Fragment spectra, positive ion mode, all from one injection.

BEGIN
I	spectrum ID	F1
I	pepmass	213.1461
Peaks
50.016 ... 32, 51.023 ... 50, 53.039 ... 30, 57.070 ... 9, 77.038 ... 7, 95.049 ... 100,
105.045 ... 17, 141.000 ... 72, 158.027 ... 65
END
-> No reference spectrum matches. Formula: undetermined. Small ions: 57.070 C4H9+. Elutes at 527 s.

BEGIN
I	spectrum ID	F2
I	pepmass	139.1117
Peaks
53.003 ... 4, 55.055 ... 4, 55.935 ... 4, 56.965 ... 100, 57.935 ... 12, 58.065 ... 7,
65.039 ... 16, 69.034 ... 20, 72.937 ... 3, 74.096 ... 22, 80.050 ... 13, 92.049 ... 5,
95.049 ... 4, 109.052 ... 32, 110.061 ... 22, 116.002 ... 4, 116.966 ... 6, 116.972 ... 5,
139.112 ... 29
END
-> Ion formula probably C9H15O+. Some main peaks are unassigned, so the spectrum may be mixed. Elutes at 527 s.

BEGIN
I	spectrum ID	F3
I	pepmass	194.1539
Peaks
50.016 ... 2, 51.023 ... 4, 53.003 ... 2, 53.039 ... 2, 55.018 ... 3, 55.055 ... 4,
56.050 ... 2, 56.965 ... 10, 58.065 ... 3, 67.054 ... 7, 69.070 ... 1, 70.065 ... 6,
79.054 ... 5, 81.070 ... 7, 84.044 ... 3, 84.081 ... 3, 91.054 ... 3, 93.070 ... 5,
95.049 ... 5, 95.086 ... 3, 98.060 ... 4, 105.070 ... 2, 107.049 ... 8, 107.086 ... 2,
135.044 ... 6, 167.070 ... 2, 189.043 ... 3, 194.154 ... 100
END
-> Ion formula probably C12H20NO+. Estimated probability 0.75. Elutes at 528 s.
Fragment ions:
  194.154 = C12H20NO+ precursor
  107.086 = C8H11+ (C4H9NO lost)
  107.049 = C7H7O+ (C5H13N lost)
  105.070 = C8H9+ (C4H11NO lost)
  98.060 = C5H8NO+ (C7H12 lost)
  95.086 = C7H11+ (C5H9NO lost)
  95.049 = C6H7O+ (C6H13N lost)
  93.070 = C7H9+ (C5H11NO lost)
  91.054 = C7H7+ (C5H13NO lost)
  84.081 = C5H10N+ (C7H10O lost)
  84.044 = C4H6NO+ (C8H14 lost)
  81.070 = C6H9+ (C6H11NO lost)
  79.054 = C6H7+ (C6H13NO lost)
  70.065 = C4H8N+ (C8H12O lost)
  69.070 = C5H9+ (C7H11NO lost)
  67.054 = C5H7+ (C7H13NO lost)
  58.065 = C3H8N+ (C9H12O lost)
  56.050 = C3H6N+ (C9H14O lost)
  55.055 = C4H7+ (C8H13NO lost)
  55.018 = C3H3O+ (C9H17N lost)
  53.039 = C4H5+ (C8H15NO lost)
  53.003 = C3HO+ (C9H19N lost)
  51.023 = C4H3+ (C8H17NO lost)
  50.016 = C4H2+•

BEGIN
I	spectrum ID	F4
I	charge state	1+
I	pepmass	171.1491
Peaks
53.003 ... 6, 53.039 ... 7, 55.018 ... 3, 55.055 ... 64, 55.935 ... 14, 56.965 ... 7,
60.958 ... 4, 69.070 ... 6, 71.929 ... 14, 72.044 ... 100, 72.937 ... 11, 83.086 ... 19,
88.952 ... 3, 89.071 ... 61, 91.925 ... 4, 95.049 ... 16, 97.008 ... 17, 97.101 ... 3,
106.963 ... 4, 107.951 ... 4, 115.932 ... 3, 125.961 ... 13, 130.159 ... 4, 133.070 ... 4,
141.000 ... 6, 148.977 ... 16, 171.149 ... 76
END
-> C9H19N2O+; most likely C9H18N2O as [M+H]+. No structure assigned. This scan alone may not settle the call. Estimated probability 0.88. Elutes at 528 s.
Fragment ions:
  171.149 = C9H19N2O+ precursor
  89.071 = C3H9N2O+ (C6H10 lost)
  83.086 = C6H11+ (C3H8N2O lost)
  72.044 = C3H6NO+ (C6H13N lost)
  69.070 = C5H9+ (C4H10N2O lost)
  55.055 = C4H7+ (C5H12N2O lost)
  53.039 = C4H5+ (C5H14N2O lost)
  53.003 = C3HO+ (C6H18N2 lost)
Structure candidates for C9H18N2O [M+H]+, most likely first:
  3-Cyclohexyl-1,1-dimethylurea, CN(C)C(=O)NC1CCCCC1: 28%
  N,N,4,4,6-pentamethyl-5,6-dihydro-1,3-oxazin-2-amine, CC1CC(C)(C)N=C(N(C)C)O1: 3%
  something else: 69%

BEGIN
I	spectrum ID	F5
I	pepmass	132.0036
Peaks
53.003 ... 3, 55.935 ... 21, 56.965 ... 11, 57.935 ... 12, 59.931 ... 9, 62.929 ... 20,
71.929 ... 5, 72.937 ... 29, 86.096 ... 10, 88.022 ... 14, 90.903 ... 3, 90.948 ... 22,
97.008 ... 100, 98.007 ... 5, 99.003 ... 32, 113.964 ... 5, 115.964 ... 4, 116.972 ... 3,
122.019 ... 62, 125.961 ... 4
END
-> Reads as inorganic or metal-containing ion. This scan alone may not settle the call. Estimated probability 0.78. Elutes at 531 s.

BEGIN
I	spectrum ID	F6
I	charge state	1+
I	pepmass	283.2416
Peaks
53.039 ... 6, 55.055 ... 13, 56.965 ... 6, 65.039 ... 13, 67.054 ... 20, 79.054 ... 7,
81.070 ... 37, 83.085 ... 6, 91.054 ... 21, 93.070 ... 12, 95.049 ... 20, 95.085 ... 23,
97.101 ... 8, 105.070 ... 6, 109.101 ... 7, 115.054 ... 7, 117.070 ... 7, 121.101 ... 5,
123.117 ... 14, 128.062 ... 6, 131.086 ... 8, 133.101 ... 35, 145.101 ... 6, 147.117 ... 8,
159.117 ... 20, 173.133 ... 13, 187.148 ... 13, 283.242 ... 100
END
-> Ion formula probably C21H31+. Estimated probability 0.66. Elutes at 533 s.
Fragment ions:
  283.242 = C21H31+ precursor
  187.148 = C14H19+ (C7H12 lost)
  173.133 = C13H17+ (C8H14 lost)
  159.117 = C12H15+ (C9H16 lost)
  147.117 = C11H15+ (C10H16 lost)
  145.101 = C11H13+ (C10H18 lost)
  133.101 = C10H13+ (C11H18 lost)
  131.086 = C10H11+ (C11H20 lost)
  128.062 = C10H8+•
  123.117 = C9H15+ (C12H16 lost)
  121.101 = C9H13+ (C12H18 lost)
  117.070 = C9H9+ (C12H22 lost)
  115.054 = C9H7+ (C12H24 lost)
  109.101 = C8H13+ (C13H18 lost)
  105.070 = C8H9+ (C13H22 lost)
  97.101 = C7H13+ (C14H18 lost)
  95.085 = C7H11+ (C14H20 lost)
  93.070 = C7H9+ (C14H22 lost)
  91.054 = C7H7+ (C14H24 lost)
  83.085 = C6H11+
  81.070 = C6H9+
  79.054 = C6H7+
  67.054 = C5H7+
  65.039 = C5H5+
  55.055 = C4H7+
  53.039 = C4H5+

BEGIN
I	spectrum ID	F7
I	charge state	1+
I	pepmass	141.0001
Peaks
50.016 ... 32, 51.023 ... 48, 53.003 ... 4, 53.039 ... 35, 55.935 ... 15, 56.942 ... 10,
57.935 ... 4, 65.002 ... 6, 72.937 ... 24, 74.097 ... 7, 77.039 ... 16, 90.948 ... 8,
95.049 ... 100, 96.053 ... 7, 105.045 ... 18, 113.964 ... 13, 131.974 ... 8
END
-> The ion is C6H5O2S+. Some main peaks are unassigned, so the spectrum may be mixed. Elutes at 541 s.

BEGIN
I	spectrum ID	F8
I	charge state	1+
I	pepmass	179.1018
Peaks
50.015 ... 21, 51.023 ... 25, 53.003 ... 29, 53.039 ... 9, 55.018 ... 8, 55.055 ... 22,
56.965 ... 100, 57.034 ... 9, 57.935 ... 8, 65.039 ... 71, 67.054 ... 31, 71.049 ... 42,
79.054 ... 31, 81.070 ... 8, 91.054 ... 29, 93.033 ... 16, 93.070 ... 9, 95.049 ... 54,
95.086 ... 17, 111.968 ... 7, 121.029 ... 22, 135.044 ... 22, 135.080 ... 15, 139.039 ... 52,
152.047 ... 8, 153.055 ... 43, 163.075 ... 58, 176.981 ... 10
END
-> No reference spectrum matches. Formula: undetermined. Small ions: 71.049 C4H7O+, 57.034 C3H5O+. Elutes at 541 s.

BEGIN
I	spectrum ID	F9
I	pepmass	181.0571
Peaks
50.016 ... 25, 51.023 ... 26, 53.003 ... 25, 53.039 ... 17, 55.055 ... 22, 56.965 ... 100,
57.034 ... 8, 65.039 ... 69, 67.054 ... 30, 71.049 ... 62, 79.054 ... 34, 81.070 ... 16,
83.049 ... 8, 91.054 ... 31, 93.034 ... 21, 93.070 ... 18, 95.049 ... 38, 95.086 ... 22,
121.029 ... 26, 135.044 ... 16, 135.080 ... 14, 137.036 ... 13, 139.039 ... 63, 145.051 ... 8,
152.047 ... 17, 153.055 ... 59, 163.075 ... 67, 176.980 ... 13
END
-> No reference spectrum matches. Formula: undetermined. Small ions: 135.080 C9H11O+, 83.049 C5H7O+, 71.049 C4H7O+, 57.034 C3H5O+, 55.055 C4H7+, 53.039 C4H5+, 51.023 C4H3+. Elutes at 541 s.

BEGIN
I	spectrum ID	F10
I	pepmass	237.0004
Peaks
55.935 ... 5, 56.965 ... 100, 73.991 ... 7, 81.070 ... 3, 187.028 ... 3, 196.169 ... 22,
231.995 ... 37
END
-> Likely calcium adduct ion: CaC8H9N2O2S+. Estimated probability 0.56. Elutes at 543 s.

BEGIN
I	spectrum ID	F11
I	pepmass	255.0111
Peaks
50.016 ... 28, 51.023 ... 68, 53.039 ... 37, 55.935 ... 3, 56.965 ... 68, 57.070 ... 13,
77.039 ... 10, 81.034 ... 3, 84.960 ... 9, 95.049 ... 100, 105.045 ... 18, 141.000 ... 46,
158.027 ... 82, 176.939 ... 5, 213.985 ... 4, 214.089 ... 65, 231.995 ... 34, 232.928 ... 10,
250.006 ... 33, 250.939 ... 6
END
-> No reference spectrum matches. Formula: undetermined. Small ions: 53.039 C4H5+, 51.023 C4H3+. Elutes at 543 s.

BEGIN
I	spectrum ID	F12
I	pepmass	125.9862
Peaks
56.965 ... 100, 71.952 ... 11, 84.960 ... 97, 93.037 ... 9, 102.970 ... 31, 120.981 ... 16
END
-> Reads as inorganic or metal-containing ion. Estimated probability 0.80. Elutes at 544 s.

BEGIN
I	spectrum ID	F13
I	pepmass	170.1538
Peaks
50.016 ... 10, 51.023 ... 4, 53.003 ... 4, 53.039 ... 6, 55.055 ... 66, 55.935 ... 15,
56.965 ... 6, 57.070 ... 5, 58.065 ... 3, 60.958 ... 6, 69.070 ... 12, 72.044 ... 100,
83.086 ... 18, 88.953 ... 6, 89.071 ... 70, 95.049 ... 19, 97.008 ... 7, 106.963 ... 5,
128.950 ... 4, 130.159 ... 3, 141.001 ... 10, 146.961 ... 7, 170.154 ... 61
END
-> C10H20NO+; most likely C10H19NO as [M+H]+. No structure assigned. Estimated probability 0.80. Elutes at 544 s.
Fragment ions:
  170.154 = C10H20NO+ precursor
  83.086 = C6H11+ (C4H9NO lost)
  72.044 = C3H6NO+ (C7H14 lost)
  69.070 = C5H9+ (C5H11NO lost)
  57.070 = C4H9+ (C6H11NO lost)
  55.055 = C4H7+ (C6H13NO lost)
  53.039 = C4H5+ (C6H15NO lost)
  53.003 = C3HO+ (C7H19N lost)
  50.016 = C4H2+•

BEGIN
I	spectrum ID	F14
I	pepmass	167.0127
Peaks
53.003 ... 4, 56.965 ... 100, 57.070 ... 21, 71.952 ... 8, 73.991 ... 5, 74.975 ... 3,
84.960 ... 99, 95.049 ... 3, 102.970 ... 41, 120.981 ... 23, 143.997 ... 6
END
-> Reads as inorganic or metal-containing ion. Estimated probability 0.80. Elutes at 544 s.

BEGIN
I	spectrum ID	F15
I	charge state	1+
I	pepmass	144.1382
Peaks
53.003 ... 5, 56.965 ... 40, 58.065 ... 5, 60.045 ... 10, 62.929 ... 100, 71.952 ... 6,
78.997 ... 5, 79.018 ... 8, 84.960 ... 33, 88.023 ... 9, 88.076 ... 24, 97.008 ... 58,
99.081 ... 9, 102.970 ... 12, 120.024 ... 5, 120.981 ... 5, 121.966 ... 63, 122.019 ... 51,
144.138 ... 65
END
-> C8H18NO+; most likely C8H17NO as [M+H]+. No structure assigned. Some main peaks are unassigned, so the spectrum may be mixed. Elutes at 545 s.

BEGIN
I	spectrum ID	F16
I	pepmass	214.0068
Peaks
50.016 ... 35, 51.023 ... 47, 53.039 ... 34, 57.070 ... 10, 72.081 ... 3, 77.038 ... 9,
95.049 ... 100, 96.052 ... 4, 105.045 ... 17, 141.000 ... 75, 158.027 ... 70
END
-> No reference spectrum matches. Formula: undetermined. Elutes at 546 s.

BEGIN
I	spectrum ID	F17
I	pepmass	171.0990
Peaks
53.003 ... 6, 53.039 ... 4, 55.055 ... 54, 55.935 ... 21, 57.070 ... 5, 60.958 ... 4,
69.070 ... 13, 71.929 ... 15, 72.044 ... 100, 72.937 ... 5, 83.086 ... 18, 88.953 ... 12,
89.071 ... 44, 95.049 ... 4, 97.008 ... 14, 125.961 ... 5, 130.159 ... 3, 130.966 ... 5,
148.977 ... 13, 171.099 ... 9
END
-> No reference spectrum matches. Formula: undetermined. Elutes at 546 s.

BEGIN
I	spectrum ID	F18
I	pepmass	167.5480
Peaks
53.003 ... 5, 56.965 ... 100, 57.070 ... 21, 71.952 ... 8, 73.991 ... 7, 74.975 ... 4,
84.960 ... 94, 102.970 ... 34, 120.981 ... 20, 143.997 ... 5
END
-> Reads as inorganic or metal-containing ion. Estimated probability 0.80. Elutes at 546 s.

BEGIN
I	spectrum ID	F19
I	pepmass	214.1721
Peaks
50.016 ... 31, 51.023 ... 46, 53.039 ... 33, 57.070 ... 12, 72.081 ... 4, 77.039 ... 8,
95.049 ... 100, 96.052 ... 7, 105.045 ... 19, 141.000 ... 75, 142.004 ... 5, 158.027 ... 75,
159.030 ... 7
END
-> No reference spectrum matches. Formula: undetermined. Elutes at 547 s.

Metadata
Sample origin: Homo sapiens
Mass spectrometer: Q Exactive
Sample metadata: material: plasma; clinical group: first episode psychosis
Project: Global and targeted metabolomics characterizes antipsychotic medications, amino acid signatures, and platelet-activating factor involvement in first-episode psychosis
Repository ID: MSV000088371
